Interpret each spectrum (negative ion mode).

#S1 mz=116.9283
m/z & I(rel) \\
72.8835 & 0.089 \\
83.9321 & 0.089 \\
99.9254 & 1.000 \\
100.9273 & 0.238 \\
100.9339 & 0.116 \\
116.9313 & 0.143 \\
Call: Likely inorganic or metal-containing ion. This scan alone may not settle the call. Estimated probability 0.76. It comes off at 11.2 min. CE 15.

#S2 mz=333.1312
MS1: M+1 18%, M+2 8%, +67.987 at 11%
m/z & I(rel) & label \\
96.9600 & 0.189 &  \\
98.9557 & 0.090 &  \\
265.1454 & 1.000 & C15H21O4- (CHNaO2 lost) \\
266.1468 & 0.096 &  \\
266.1528 & 0.048 &  \\
Call: Tentative composition C16H22NaO6-. This ion alone may not settle the call. Estimated probability 0.87. It comes off at 11.3 min. CE 15.

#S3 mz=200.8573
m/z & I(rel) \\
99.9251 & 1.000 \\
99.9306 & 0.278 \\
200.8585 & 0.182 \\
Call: Likely inorganic or metal-containing ion. This scan alone may not settle the call. Estimated probability 0.78. It comes off at 11.1 min. CE 15.

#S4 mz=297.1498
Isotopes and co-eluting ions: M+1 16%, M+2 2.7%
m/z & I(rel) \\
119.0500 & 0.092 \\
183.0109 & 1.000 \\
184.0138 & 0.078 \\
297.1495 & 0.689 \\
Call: Candidate ion formulas, none certain: C16H22FO4-, score 0.69. Top candidate: [M-H]- of C16H23FO4. Under C16H22FO4-: fragments: 183.0109 C8H4FO4-, 119.0500 C8H7O-. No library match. It comes off at 11.3 min. CE 15.

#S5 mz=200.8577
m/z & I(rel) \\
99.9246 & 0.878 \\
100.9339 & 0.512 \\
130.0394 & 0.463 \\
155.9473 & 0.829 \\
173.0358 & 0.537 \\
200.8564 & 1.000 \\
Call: Likely inorganic or metal-containing ion. This scan alone may not settle the call. Estimated probability 0.78. It comes off at 11.2 min. CE 15.

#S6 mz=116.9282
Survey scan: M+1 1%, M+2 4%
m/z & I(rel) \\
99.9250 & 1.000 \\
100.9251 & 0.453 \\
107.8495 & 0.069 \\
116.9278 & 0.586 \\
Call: Likely inorganic or metal-containing ion. This scan alone may not settle the call. Estimated probability 0.78. It comes off at 11.3 min. CE 15.

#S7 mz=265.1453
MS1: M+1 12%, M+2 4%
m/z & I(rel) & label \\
79.9579 & 0.026 &  \\
96.9601 & 0.488 & HO4S- (C12H24 lost) \\
265.1458 & 1.000 & C12H25O4S- (precursor) \\
Call: Likely Dodecyl sulfate, CCCCCCCCCCCCOS(=O)(=O)O or a close isomer (C12H26O4S, [M-H]-). Estimated probability 0.72. It comes off at 11.1 min. CE 15.
Chance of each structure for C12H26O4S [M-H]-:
  Dodecyl sulfate, CCCCCCCCCCCCOS(=O)(=O)O 72%
  something else 28%

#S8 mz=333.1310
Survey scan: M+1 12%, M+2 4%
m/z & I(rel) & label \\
96.9597 & 0.147 &  \\
112.9836 & 0.055 &  \\
207.0396 & 0.041 &  \\
265.1454 & 1.000 & C15H21O4- (CHNaO2 lost) \\
266.1444 & 0.043 &  \\
266.1519 & 0.115 &  \\
Call: Tentative composition C16H22NaO6-. This ion alone may not settle the call. Estimated probability 0.87. It comes off at 11.2 min. CE 15.

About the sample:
Acquired on: Waters SYNAPT G2-S
